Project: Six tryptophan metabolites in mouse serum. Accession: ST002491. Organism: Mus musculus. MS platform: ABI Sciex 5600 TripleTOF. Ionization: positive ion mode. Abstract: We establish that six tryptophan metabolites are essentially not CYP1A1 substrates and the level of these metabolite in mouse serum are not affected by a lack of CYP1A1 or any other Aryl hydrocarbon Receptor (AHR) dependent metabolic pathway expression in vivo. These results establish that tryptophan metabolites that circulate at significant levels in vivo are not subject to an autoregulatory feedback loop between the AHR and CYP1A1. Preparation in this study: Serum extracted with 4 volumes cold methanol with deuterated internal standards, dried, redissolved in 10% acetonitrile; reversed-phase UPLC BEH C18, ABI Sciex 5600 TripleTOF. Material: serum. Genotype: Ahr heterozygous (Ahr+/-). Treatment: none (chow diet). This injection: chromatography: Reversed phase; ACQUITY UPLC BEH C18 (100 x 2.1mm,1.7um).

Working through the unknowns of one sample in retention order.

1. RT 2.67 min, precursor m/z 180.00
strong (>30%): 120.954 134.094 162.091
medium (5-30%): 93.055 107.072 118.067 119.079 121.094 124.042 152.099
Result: Likely inorganic or metal-containing ion. A better scan would help confirm this. (p = 0.78)

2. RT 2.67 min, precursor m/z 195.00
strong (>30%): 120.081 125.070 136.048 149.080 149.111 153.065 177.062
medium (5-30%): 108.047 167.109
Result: Likely inorganic or metal-containing ion. A better scan would help confirm this. (p = 0.78)

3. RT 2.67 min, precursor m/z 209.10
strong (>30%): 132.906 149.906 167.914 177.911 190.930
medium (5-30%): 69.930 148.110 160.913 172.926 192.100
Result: Likely inorganic or metal-containing ion. (p = 0.80)

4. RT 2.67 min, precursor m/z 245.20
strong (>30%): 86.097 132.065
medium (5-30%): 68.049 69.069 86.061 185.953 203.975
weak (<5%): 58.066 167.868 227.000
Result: Likely inorganic or metal-containing ion. A better scan would help confirm this. (p = 0.78)

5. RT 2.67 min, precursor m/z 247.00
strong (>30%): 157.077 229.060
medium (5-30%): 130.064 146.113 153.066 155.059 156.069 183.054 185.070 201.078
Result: Likely inorganic or metal-containing ion. A better scan would help confirm this. (p = 0.78)

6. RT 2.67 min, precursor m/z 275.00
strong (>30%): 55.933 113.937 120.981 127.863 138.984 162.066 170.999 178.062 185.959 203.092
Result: Likely inorganic or metal-containing ion. A better scan would help confirm this. (p = 0.78)

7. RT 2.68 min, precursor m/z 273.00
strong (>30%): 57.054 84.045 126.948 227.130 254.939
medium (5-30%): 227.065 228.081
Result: Likely inorganic or metal-containing ion. A better scan would help confirm this. (p = 0.78)

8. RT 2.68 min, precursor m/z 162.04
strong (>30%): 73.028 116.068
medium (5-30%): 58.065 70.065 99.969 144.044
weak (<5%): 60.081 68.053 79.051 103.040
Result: Fragments with one fitting formula: 73.028 C3H5O2+, 58.065 C3H8N+.

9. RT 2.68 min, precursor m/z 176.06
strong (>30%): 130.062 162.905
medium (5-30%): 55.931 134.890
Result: Likely inorganic or metal-containing ion. A better scan would help confirm this. (p = 0.78)

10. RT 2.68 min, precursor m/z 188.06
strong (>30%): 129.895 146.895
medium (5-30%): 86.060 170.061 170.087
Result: Likely inorganic or metal-containing ion. A better scan would help confirm this. (p = 0.78) The spectrum may be mixed.

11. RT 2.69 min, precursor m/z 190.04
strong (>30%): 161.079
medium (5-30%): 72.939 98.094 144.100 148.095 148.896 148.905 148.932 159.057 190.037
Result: Likely inorganic or metal-containing ion. A better scan would help confirm this. (p = 0.78)

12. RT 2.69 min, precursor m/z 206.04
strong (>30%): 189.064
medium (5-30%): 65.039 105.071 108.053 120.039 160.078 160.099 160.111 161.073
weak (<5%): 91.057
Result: Likely inorganic or metal-containing ion. A better scan would help confirm this. (p = 0.78)

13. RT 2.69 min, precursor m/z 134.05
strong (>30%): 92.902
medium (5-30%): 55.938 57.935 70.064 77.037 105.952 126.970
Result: Likely inorganic or metal-containing ion. A better scan would help confirm this. (p = 0.78)

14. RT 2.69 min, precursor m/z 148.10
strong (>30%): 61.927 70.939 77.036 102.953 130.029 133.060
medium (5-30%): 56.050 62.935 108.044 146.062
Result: Likely inorganic or metal-containing ion. A better scan would help confirm this. (p = 0.78)

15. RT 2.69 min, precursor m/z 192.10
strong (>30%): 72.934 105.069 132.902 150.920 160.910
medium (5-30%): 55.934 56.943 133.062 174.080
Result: Likely inorganic or metal-containing ion. (p = 0.80)

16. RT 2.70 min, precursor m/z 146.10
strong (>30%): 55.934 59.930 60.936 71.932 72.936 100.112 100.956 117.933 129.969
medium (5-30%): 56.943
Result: Likely inorganic or metal-containing ion. (p = 0.80)

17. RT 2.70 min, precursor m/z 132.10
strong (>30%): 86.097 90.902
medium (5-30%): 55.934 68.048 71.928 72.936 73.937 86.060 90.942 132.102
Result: Fragments with one fitting formula: 86.060 C4H8NO+. The spectrum may be mixed.

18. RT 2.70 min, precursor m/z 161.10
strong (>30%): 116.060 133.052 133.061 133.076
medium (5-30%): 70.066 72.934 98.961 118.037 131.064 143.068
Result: Likely inorganic or metal-containing ion. A better scan would help confirm this. (p = 0.78)

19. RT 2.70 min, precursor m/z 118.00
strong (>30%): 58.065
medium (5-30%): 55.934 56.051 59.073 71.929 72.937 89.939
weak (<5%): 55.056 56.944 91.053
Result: Likely inorganic or metal-containing ion. A better scan would help confirm this. (p = 0.78)

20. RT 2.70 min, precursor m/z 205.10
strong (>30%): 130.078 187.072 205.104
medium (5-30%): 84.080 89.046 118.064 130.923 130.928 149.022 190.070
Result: Likely inorganic or metal-containing ion. A better scan would help confirm this. (p = 0.78)

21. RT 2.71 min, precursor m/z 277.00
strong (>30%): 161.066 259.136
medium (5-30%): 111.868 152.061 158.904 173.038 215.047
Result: Likely inorganic or metal-containing ion. A better scan would help confirm this. (p = 0.78)

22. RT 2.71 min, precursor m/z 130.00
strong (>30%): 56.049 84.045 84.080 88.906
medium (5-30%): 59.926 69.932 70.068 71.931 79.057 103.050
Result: Likely inorganic or metal-containing ion. A better scan would help confirm this. (p = 0.78)

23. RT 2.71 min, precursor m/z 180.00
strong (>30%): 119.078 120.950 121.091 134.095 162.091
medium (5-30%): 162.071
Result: Likely inorganic or metal-containing ion. A better scan would help confirm this. (p = 0.78)

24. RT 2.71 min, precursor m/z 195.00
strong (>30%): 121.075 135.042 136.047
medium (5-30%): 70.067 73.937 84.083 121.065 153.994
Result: Likely inorganic or metal-containing ion. A better scan would help confirm this. (p = 0.78)

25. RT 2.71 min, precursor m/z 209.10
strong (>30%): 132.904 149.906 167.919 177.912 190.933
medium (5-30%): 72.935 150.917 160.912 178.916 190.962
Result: Likely inorganic or metal-containing ion. (p = 0.80)

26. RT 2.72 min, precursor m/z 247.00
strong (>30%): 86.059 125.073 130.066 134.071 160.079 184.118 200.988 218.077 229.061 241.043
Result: Likely inorganic or metal-containing ion. A better scan would help confirm this. (p = 0.78)

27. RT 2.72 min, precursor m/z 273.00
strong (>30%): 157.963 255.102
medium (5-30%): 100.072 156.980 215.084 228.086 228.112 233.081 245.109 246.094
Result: Likely inorganic or metal-containing ion. A better scan would help confirm this. (p = 0.78) The spectrum may be mixed.

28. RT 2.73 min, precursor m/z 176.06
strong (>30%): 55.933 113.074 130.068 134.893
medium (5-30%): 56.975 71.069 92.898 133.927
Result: Likely inorganic or metal-containing ion. A better scan would help confirm this. (p = 0.78)

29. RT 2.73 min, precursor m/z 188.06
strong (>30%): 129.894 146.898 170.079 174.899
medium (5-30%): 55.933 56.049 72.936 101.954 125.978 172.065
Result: Likely inorganic or metal-containing ion. (p = 0.80)

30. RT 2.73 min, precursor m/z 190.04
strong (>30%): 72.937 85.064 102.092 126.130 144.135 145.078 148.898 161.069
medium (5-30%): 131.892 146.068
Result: Likely inorganic or metal-containing ion. A better scan would help confirm this. (p = 0.78)
